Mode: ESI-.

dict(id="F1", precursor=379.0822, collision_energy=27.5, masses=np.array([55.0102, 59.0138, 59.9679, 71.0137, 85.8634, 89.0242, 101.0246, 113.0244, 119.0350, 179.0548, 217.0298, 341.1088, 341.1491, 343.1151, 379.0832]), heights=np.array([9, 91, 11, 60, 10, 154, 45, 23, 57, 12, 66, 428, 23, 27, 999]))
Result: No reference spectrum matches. No formula scored well. Precursor loses C6H10O5 to 217.0298. Low-mass fragments fit 113.0244 C5H5O3-, 101.0246 C4H5O3-, 89.0242 C3H5O3-, 71.0137 C3H3O2-, 59.0138 C2H3O2-.

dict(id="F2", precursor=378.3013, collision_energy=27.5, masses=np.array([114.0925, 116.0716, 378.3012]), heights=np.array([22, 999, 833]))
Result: A weak lead: FA 18:2 amide of valine, C23H41NO3, [M-H]-.

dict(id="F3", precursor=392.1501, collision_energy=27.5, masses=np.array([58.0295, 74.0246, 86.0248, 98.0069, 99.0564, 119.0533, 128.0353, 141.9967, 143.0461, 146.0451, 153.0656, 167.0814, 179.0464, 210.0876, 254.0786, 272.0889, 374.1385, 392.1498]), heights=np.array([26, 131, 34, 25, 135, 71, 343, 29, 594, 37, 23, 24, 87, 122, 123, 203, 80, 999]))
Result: Fragment formulas: 272.0889 C10H14N3O6-, 143.0461 C5H7N2O3-, 128.0353 C5H6NO3-, 99.0564 C4H7N2O-. Tentatively NC(CCC(=O)NC(CSCCCCCO)C(=O)NCC(=O)O)C(=O)O or a related isomer (C15H27N3O7S, [M-H]-). Class: Carboxylic acids and derivatives.

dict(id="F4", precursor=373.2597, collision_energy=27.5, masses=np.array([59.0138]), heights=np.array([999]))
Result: Best ion formula, uncertain: C20H37O6-.
Candidates for C19H36O4 [M+HCOO]-, with the chance of each: Avocadene 1-acetate, C=CCCCCCCCCCCCC(O)CC(O)COC(C)=O 0.12 | other 0.88

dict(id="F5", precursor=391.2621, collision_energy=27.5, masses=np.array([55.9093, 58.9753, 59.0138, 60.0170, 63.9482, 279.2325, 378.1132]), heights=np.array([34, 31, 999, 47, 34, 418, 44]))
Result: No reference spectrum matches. Tentative formulas, best first: C27H35O2- 0.32. Low-mass fragments fit 59.0138 C2H3O2-.

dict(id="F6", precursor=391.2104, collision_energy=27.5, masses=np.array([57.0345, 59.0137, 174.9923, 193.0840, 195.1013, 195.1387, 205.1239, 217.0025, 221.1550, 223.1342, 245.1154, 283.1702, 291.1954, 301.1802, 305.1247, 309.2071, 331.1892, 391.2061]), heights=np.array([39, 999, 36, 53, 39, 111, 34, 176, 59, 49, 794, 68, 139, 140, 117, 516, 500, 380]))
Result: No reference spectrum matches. No formula scored well. Precursor loses C2H4O2 to 331.1892. Low-mass fragments fit 59.0137 C2H3O2-.

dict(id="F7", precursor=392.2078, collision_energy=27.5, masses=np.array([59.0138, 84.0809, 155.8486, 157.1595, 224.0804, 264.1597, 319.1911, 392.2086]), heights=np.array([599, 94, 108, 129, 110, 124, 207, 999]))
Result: Best ion formula, uncertain: C21H30NO6-.

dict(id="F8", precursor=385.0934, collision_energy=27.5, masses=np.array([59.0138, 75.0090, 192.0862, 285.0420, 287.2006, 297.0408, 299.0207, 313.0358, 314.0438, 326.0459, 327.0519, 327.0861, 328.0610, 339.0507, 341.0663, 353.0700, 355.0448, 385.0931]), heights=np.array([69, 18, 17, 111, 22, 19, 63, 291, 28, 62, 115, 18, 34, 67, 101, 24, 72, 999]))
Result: Best ion formula, uncertain: C20H17O8-.
Candidates for C20H18O8 [M-H]-, with the chance of each: COc1cc(O)c2c(=O)c(OC)c(-c3ccc(OC(C)=O)c(OC)c3)oc2c1 0.13 | COc1ccc(-c2coc3cc(OC)c(OC(C)=O)c(O)c3c2=O)cc1OC 0.07 | COc1ccc(-c2coc3c(OC)c(OC(C)=O)cc(OC)c3c2=O)cc1O 0.07 | COc1cc(-c2coc3c(OC)c(OC(C)=O)cc(OC)c3c2=O)ccc1O 0.04 | other 0.69

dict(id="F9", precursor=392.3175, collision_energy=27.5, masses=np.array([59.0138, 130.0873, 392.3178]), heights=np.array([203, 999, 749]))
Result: A weak lead: FA 18:2 amide of leucine, C24H43NO3, [M-H]-.

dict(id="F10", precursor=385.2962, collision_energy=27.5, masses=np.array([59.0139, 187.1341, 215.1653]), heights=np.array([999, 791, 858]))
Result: Ion C22H41O5-, likely [M-H]- of C22H42O5; structure open.
Candidates for C22H42O5 [M-H]-, with the chance of each: 3-(10-hydroxydecanoyloxy)dodecanoic acid, CCCCCCCCCC(CC(=O)O)OC(=O)CCCCCCCCCO 0.40 | 3-hydroxydecanoyl 3-hydroxydodecanoate, CCCCCCCCCC(O)CC(=O)OC(=O)CC(O)CCCCCCC 0.04 | other 0.56

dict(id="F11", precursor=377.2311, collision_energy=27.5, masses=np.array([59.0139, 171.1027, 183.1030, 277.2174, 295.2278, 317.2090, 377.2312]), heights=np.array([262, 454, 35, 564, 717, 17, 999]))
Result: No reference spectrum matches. No formula scored well. Low-mass fragments fit 171.1027 C9H15O3-, 59.0139 C2H3O2-.

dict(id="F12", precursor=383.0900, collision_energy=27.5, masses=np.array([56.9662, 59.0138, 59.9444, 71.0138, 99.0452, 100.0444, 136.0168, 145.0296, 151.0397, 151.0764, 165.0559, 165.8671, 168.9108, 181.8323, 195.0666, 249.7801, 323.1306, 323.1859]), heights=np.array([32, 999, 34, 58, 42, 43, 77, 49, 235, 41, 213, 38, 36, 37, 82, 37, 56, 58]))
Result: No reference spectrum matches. Tentative formulas, best first: C17H20O8P- 0.56; C18H20ClO7- 0.32. Top candidate: [M-H]- of C17H21O8P. Low-mass fragments fit 71.0138 C3H3O2-, 59.0138 C2H3O2-.

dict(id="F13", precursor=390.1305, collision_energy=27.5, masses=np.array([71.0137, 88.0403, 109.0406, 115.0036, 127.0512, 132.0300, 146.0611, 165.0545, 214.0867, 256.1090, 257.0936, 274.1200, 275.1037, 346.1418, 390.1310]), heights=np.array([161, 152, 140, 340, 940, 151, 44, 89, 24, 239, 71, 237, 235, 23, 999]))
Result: Ion C18H20N3O7-, likely [M-H]- of C18H21N3O7; structure open.

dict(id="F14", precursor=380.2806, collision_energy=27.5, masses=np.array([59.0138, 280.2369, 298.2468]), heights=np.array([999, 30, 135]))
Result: Ion C22H38NO4-, likely [M-H]- of C22H39NO4; structure open.

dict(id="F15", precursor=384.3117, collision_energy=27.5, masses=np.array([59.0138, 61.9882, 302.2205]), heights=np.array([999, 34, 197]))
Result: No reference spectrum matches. Tentative formulas, best first: C22H42NO4- 0.72. Top candidate: [M-H]- of C22H43NO4. Low-mass fragments fit 59.0138 C2H3O2-.

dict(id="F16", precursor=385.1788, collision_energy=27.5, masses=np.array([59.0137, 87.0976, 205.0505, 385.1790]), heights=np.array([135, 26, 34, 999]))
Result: Best ion formula, uncertain: C20H30ClO5-.

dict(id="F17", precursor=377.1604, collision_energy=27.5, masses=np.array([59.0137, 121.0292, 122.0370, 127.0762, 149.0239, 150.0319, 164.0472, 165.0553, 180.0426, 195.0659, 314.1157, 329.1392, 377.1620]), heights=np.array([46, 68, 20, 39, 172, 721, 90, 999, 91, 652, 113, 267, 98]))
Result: Tentatively 4,7,9,9'-Tetrahydroxy-3,3'-dimethoxy-8-O-4'-neolignan, COc1cc(C(O)C(CO)Oc2ccc(CCCO)cc2OC)ccc1O (C20H26O7, [M-H]-).
Candidates for C20H26O7 [M-H]-, with the chance of each: 4,7,9,9'-Tetrahydroxy-3,3'-dimethoxy-8-O-4'-neolignan, COc1cc(C(O)C(CO)Oc2ccc(CCCO)cc2OC)ccc1O 0.51 | other 0.49

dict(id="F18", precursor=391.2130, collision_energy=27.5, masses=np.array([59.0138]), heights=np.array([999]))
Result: Best ion formula, uncertain: C22H31O6-.
Candidates for C22H34O7 [M-H-H2O]-, with the chance of each: Forskolin, C=CC1(C)CC(=O)C2(O)C(C)(O1)C(OC(C)=O)C(O)C1C(C)(C)CCC(O)C12C 0.30 | other 0.70

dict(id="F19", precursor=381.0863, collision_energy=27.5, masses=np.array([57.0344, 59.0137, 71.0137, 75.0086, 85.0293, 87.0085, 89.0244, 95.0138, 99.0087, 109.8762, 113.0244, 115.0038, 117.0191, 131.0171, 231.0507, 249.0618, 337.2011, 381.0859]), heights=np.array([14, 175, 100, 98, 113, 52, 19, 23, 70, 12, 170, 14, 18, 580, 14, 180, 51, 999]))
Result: Best ion formula, uncertain: C14H21O10S-.

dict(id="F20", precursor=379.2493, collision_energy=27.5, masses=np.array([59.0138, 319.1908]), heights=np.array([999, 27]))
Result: Ion C22H35O5-, likely [M-H]- of C22H36O5; structure open.

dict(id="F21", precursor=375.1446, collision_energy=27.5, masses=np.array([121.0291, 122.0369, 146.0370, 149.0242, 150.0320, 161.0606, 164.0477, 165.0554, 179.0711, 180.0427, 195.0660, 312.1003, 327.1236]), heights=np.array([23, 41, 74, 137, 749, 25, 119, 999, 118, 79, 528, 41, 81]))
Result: Tentatively COc1cc(C(O)C(CO)Oc2ccc(C=CCO)cc2OC)ccc1O (C20H24O7, [M-H]-).
Candidates for C20H24O7 [M-H]-, with the chance of each: COc1cc(C(O)C(CO)Oc2ccc(C=CCO)cc2OC)ccc1O 0.51 | COc1cc(C=CCO)ccc1Oc1ccc(C(O)C(O)CO)cc1OC 0.05 | COc1cc(C(O)C(CO)Oc2cccc(OC)c2C=CCO)ccc1O 0.05 | other 0.39

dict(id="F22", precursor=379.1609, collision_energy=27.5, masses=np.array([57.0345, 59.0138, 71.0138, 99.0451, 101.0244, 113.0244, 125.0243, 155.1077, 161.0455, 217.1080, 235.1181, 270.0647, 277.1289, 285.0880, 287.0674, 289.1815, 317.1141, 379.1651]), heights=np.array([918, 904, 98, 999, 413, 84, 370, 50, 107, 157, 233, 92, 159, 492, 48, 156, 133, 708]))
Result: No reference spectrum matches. No formula scored well. Precursor loses C6H10O5 to 217.1080. Low-mass fragments fit 125.0243 C6H5O3-, 113.0244 C5H5O3-, 101.0244 C4H5O3-, 99.0451 C5H7O2-, 71.0138 C3H3O2-, 59.0138 C2H3O2-, 57.0345 C3H5O-.

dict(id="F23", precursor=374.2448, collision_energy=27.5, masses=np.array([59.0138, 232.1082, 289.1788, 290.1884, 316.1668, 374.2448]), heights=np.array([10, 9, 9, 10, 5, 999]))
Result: Ion C21H32N3O3-, likely [M-H]- of C21H33N3O3; structure open.
Candidates for C21H33N3O3 [M-H]-, with the chance of each: CC(C)(C)C(=O)Nc1cc(NC(=O)C(C)(C)C)cc(NC(=O)C(C)(C)C)c1 0.31 | CC(C)(C)C(=O)Nc1ccc(NC(=O)C(C)(C)C)c(NC(=O)C(C)(C)C)c1 0.05 | N-[3,5-bis(2-methylbutanoylamino)phenyl]-2-methylbutanamide, CCC(C)C(=O)Nc1cc(NC(=O)C(C)CC)cc(NC(=O)C(C)CC)c1 0.03 | other 0.61

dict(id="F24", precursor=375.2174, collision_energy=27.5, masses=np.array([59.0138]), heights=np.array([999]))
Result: Ion C22H31O5-, likely [M-H]- of C22H32O5; structure open.

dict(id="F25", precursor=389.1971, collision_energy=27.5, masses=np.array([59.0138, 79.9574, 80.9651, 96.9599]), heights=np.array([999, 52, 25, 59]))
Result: Ion C22H29O6-, likely [M-H]- of C22H30O6; structure open.

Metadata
Study organism: Oryza sativa
Acquired on: Q Exactive
Title: Reference metabolome of Oryza sativa, several tissues, redundant spectra removed
